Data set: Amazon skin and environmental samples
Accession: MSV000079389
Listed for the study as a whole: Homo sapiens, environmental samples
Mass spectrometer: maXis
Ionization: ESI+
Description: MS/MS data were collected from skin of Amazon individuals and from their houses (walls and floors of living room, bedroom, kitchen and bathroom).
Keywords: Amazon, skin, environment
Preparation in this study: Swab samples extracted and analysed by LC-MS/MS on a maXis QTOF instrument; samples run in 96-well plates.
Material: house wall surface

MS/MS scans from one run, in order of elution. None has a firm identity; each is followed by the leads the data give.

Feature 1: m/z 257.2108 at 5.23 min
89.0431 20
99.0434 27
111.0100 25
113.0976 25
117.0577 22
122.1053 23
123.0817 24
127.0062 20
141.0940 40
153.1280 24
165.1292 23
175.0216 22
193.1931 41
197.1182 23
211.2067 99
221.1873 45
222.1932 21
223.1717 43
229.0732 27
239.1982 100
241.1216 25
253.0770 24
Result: Ion formula C15H29O3+; adduct and structure open. A better scan would help confirm this. Much of the strong signal is not assigned to this ion.

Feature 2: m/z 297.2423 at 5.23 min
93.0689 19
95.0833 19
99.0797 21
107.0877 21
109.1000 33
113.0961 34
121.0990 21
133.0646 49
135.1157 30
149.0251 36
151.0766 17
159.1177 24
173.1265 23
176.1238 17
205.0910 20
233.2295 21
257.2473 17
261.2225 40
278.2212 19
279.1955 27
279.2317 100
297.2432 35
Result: Ion formula C18H33O3+; adduct and structure open.

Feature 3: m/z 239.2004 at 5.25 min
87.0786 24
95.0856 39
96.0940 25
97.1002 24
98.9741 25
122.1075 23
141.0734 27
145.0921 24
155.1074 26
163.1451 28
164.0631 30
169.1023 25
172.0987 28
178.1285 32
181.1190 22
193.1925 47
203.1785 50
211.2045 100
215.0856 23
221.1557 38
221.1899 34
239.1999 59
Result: Ion formula C15H27O2+; adduct and structure open.

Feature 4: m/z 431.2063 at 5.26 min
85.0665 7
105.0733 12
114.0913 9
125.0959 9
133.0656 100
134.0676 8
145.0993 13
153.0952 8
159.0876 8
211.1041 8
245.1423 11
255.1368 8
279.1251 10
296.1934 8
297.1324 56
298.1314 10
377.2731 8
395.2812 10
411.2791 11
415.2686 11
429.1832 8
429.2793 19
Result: Tentative composition C24H31O7+. Estimated probability 0.81.
Fragment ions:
125.0959 = C8H13O+
133.0656 = C9H9O+
255.1368 = C17H19O2+
297.1324 = C15H21O6+

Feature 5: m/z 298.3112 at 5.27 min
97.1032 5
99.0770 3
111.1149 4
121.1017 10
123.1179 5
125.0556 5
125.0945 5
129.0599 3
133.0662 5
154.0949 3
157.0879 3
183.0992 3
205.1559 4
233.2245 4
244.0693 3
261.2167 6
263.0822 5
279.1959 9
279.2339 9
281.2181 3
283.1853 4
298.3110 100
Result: Tentative composition C19H40NO+.

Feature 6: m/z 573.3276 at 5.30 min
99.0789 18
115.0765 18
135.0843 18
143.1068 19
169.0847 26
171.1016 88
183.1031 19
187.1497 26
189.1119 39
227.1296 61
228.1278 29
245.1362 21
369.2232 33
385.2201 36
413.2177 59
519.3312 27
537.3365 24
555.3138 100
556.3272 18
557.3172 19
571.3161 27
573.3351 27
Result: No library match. No formula scored well. Losses from the precursor: H2O to 555.3138.

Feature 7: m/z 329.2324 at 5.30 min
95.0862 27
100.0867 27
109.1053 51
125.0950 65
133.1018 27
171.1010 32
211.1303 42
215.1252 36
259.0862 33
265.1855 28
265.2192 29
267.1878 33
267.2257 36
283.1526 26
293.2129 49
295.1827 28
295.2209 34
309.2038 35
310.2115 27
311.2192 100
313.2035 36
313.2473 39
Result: Tentative composition C18H33O5+. A better scan would help confirm this. Much of the strong signal is not assigned to this ion.

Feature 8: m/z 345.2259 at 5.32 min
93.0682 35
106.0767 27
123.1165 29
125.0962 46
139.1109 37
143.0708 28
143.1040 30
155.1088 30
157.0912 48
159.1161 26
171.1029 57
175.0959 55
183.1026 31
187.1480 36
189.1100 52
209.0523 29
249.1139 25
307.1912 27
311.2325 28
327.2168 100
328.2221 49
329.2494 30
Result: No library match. No formula scored well. Fragments with one fitting formula: 159.1161 C12H15+, 143.0708 C7H11O3+, 123.1165 C9H15+.

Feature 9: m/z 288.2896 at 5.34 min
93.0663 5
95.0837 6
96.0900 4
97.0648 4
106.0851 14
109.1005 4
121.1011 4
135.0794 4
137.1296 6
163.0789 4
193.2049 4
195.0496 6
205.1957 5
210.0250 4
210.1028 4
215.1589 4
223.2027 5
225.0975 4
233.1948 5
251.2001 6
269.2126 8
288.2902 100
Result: Tentative composition C17H38NO2+.

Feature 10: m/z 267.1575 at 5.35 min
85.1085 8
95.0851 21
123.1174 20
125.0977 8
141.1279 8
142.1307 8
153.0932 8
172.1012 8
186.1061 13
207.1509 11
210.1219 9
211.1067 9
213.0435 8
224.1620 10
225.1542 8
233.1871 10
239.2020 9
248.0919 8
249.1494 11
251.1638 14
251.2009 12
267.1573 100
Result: Tentative composition C13H24NaO4+. This spectrum alone may not be enough to confirm it.

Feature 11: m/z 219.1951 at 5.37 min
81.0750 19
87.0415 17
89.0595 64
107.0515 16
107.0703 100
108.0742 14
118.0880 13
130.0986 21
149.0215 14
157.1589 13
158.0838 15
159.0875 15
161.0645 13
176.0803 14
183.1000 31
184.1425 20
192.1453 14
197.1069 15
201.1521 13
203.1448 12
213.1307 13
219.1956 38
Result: Tentative composition C12H27O3+. Much of the strong signal is not assigned to this ion.

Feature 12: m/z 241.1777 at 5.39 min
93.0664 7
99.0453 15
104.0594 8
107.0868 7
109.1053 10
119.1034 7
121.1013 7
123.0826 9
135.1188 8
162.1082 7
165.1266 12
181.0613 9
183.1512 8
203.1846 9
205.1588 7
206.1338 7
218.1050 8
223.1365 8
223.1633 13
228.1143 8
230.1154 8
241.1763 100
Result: Tentative composition C12H26NaO3+.

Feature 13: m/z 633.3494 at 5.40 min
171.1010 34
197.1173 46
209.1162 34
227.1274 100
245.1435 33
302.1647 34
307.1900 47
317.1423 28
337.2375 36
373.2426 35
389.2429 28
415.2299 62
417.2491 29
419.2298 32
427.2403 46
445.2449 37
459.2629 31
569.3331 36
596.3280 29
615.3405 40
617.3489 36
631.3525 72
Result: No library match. No formula scored well. Losses from the precursor: H2O to 615.3405, CH2O2 + H2O to 569.3331.

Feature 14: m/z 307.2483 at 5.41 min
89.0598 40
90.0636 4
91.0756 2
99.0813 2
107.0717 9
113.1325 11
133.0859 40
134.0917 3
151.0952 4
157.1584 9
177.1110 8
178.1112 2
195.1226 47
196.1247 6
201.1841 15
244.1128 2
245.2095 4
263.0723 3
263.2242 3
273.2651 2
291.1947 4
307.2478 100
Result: [M+H]+ of C16H34O5; best candidate, uncertain: CCCCCCCCOCCOCCOCCOCCO. Likely class: Organooxygen compounds. Estimated probability 0.56.
Fragment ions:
89.0598 = C4H9O2+
91.0756 = C4H11O2+
99.0813 = C6H11O+
113.1325 = C8H17+
133.0859 = C6H13O3+
157.1584 = C10H21O+
195.1226 = C8H19O5+
201.1841 = C12H25O2+
307.2478 = C16H35O5+ (precursor)
Candidates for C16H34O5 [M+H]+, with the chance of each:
CCCCCCCCOCCOCCOCCOCCO: 56%
none of these: 44%

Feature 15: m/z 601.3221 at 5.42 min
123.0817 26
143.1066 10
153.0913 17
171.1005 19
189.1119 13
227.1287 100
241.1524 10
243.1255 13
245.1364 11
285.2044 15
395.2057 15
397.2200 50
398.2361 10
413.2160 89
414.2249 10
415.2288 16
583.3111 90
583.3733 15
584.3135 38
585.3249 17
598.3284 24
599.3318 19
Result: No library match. No formula scored well. Losses from the precursor: H2O to 583.3111.

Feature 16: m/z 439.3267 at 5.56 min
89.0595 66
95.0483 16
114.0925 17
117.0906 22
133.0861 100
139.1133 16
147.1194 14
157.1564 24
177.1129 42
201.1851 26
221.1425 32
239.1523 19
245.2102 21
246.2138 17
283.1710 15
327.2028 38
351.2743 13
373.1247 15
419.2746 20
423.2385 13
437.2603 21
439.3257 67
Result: Tentative composition C22H47O8+. Estimated probability 0.57.
Fragment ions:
89.0595 = C4H9O2+
95.0483 = C6H7O+
117.0906 = C6H13O2+
133.0861 = C6H13O3+
177.1129 = C8H17O4+
201.1851 = C12H25O2+
245.2102 = C14H29O3+
327.2028 = C14H31O8+
351.2743 = C18H39O6+
439.3257 = C22H47O8+ (precursor)
Candidates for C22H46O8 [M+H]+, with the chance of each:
CCCCCCCCOCCOCCOCCOCCOCCOCCOCCO: 15%
CCCCCCCCC(O)COCCOCCOCCOCCOCCOCCO: 10%
CCCCCCCCCCCC(OO)OCCOCCOCCOCCOCCO: 3%
none of these: 72%

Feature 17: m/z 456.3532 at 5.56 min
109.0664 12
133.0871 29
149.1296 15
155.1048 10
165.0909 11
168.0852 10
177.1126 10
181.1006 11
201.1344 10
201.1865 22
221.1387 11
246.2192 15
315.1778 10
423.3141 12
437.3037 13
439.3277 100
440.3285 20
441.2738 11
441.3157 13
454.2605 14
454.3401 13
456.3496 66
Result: Ion formula C22H50NO8+; adduct and structure open. A better scan would help confirm this.

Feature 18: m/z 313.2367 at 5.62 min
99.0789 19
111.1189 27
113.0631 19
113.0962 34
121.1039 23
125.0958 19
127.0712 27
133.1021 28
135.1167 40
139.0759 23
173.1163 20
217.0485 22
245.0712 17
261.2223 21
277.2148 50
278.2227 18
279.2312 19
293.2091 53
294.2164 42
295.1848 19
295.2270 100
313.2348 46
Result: Tentative composition C18H33O4+.

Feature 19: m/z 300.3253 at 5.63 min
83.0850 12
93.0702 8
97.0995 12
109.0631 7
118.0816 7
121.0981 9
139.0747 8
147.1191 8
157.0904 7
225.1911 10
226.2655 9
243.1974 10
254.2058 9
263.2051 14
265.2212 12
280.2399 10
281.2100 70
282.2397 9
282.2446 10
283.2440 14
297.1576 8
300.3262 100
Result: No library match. No formula scored well. Fragments with one fitting formula: 93.0702 C7H9+, 83.0850 C6H11+.

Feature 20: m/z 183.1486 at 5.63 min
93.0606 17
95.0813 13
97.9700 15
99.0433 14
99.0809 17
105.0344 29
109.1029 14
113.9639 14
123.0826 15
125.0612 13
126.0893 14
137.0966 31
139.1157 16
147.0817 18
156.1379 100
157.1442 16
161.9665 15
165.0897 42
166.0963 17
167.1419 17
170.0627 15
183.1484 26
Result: Ion formula C10H19N2O+; adduct and structure open. A better scan would help confirm this. Much of the strong signal is not assigned to this ion.

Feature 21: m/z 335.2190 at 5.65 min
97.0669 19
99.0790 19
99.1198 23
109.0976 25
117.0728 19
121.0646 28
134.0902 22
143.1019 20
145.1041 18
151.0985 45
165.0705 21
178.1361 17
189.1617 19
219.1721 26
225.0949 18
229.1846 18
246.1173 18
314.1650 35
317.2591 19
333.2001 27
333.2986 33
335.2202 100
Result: Tentative composition C18H32NaO4+. A better scan would help confirm this. Much of the strong signal is not assigned to this ion.

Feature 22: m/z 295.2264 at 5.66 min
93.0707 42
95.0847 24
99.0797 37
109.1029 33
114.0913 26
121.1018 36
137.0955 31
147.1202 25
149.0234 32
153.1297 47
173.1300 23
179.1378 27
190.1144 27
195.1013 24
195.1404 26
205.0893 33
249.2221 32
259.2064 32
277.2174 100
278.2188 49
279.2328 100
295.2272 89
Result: Ion formula C18H31O3+; adduct and structure open.
